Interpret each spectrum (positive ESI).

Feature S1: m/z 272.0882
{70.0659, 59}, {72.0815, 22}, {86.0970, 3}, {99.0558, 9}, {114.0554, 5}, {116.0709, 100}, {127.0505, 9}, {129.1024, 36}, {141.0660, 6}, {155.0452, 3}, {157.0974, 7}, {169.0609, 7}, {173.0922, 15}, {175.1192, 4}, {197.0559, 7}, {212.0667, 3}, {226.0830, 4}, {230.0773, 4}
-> Low-mass fragments fit 173.0922 C7H13N2O3+, 129.1024 C6H13N2O+, 116.0709 C5H10NO2+. Observed at 5.0 min.

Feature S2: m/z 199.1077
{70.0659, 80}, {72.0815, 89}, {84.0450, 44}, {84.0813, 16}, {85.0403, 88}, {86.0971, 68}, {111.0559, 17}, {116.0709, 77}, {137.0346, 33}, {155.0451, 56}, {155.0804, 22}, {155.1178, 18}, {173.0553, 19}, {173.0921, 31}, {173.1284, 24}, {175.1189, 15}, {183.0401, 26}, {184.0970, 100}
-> Neutral losses: CO2 to 155.1178, C5H7NO3 to 70.0659. Ion formula C9H15N2O3+; adduct and structure open. Observed at 4.9 min.

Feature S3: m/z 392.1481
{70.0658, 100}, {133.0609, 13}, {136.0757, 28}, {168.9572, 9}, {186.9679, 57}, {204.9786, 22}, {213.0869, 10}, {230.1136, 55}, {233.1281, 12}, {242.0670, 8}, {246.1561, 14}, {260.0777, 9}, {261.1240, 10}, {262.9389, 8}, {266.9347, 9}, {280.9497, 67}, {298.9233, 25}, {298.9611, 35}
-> Low-mass fragments fit 136.0757 C8H10NO+, 70.0658 C4H8N+. Possible markers: 136.0757 (tyrosine immonium), 70.0658 (proline immonium). Observed at 4.9 min.

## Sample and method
Species: Streptomyces clavuligerus
Mass spectrometer: Q Exactive
Genotype: nocE overexpression
Extract: methanol
Project: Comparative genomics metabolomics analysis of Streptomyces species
Tags: Clavulanic acid, Streptomyces, Microbial metabolomics
Accession: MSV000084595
